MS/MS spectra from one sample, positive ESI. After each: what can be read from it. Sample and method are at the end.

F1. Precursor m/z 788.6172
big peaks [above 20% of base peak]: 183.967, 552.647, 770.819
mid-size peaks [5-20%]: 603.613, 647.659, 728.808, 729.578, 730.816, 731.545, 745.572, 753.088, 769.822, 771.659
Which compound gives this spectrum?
Tentative composition C44H87NO8P+. Observed at 4887 s.

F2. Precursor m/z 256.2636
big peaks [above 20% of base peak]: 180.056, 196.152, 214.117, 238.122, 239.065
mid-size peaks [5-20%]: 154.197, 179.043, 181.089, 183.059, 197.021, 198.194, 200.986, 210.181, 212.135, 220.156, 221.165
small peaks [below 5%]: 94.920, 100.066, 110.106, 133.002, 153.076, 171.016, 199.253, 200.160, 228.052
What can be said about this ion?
Tentative composition C16H34NO+. Some main peaks are unassigned, so the spectrum may be mixed. Observed at 4895 s.

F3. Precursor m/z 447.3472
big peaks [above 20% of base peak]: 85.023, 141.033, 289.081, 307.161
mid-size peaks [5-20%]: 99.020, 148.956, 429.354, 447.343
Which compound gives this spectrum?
Tentative composition C28H47O4+. This scan alone may not settle the call. Some main peaks are unassigned, so the spectrum may be mixed. Observed at 4889 s.

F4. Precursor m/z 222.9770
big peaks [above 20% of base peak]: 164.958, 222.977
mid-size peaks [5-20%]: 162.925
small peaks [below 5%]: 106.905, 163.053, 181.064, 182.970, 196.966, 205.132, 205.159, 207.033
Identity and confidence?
Reads as inorganic or metal-containing ion. Observed at 4877 s.

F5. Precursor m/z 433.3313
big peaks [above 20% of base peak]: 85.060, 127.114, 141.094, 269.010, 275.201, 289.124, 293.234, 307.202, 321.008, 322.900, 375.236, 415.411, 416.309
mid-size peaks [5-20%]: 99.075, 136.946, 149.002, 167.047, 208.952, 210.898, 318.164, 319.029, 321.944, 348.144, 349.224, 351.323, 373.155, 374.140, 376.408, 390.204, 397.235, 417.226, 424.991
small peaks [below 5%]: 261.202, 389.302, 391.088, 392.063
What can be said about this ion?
Tentative composition C27H45O4+. Some main peaks are unassigned, so the spectrum may be mixed. Observed at 4867 s.

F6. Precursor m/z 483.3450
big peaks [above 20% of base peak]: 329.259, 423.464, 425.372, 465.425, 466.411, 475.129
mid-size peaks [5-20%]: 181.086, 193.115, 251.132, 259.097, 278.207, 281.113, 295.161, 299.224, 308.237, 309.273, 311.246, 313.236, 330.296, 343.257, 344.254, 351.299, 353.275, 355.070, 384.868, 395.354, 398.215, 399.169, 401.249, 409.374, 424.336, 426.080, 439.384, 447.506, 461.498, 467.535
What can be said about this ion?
Tentative composition C29H48NaO4+. This ion alone may not settle the call. Observed at 4900 s.

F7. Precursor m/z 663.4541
big peaks [above 20% of base peak]: 495.266 [C30H40O4P+], 551.329 [C34H48O4P+]
mid-size peaks [5-20%]: 439.204 [C26H32O4P+], 607.392 [C38H56O4P+ loss of C4H8]
Best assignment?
Tentatively Tris(2,4-di-tert-butylphenyl)phosphate, CC(C)(C)c1ccc(OP(=O)(Oc2ccc(C(C)(C)C)cc2C(C)(C)C)Oc2ccc(C(C)(C)C)cc2C(C)(C)C)c(C(C)(C)C)c1 (C42H63O4P, [M+H]+). Observed at 4890 s.
Candidates for C42H63O4P [M+H]+, with the chance of each: Tris(2,4-di-tert-butylphenyl)phosphate, CC(C)(C)c1ccc(OP(=O)(Oc2ccc(C(C)(C)C)cc2C(C)(C)C)Oc2ccc(C(C)(C)C)cc2C(C)(C)C)c(C(C)(C)C)c1 54%; tris(3,5-ditert-butylphenyl) phosphate, CC(C)(C)c1cc(OP(=O)(Oc2cc(C(C)(C)C)cc(C(C)(C)C)c2)Oc2cc(C(C)(C)C)cc(C(C)(C)C)c2)cc(C(C)(C)C)c1 4%; something else 42%

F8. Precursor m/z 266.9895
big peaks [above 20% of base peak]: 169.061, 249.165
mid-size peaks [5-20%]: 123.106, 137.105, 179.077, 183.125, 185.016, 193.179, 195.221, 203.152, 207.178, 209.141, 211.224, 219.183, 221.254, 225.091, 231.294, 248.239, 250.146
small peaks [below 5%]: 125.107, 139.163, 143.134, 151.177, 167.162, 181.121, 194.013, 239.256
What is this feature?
Reads as inorganic or metal-containing ion. This scan alone may not settle the call. Observed at 4873 s.

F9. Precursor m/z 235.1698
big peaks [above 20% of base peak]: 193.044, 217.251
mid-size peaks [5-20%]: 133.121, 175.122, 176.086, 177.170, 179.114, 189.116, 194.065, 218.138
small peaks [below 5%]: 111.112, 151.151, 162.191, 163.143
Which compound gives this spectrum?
Tentative composition C15H23O2+. This scan alone may not settle the call. Some main peaks are unassigned, so the spectrum may be mixed. Observed at 4896 s.

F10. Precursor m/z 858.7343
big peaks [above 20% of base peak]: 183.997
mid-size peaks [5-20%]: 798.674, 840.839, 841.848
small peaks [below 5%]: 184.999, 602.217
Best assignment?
Tentative composition C50H101NO7P+. This ion alone may not settle the call. Observed at 4883 s.

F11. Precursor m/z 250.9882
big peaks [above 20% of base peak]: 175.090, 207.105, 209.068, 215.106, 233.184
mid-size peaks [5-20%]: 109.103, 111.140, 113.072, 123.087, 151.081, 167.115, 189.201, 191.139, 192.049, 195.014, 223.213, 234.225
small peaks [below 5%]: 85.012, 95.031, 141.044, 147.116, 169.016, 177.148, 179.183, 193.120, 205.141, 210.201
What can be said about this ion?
Reads as inorganic or metal-containing ion. This scan alone may not settle the call. Observed at 4885 s.

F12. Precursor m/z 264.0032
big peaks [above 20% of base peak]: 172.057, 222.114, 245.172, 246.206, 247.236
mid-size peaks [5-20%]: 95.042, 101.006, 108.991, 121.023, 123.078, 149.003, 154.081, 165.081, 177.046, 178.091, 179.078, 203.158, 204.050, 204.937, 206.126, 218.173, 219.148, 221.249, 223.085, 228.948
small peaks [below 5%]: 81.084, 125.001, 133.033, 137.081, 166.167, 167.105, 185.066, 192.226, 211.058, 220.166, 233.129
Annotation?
Tentative composition C4H12NO8P2+. Some main peaks are unassigned, so the spectrum may be mixed. Observed at 4905 s.

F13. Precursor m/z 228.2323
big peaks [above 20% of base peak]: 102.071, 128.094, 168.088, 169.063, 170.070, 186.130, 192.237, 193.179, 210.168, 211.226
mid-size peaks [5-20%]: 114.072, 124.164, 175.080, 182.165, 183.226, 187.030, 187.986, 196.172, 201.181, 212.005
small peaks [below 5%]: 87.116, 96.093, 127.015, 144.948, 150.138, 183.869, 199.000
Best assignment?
Tentative composition C14H30NO+. Some main peaks are unassigned, so the spectrum may be mixed. Observed at 4877 s.

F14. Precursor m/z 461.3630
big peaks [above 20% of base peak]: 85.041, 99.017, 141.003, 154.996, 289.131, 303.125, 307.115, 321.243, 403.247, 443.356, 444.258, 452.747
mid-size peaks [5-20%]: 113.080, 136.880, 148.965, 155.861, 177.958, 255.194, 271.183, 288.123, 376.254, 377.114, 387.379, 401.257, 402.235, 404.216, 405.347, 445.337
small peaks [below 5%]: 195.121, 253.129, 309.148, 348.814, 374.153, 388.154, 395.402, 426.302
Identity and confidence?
Tentative composition C29H49O4+. This scan alone may not settle the call. Some main peaks are unassigned, so the spectrum may be mixed. Observed at 4866 s.

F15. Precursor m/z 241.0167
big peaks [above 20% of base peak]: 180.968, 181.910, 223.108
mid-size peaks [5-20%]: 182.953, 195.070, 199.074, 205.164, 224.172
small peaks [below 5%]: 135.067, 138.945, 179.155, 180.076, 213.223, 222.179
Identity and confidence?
Reads as inorganic or metal-containing ion. This scan alone may not settle the call. Observed at 4861 s.

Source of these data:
Organism or sample type: Homo sapiens
Mass spectrometer: LTQ Orbitrap Velos
Method: lipidomics, positive mode
Material: Calu-3 2B4 cells
Treatment: MERS-CoV delta16 mutant infection
Time: 0 hours
Data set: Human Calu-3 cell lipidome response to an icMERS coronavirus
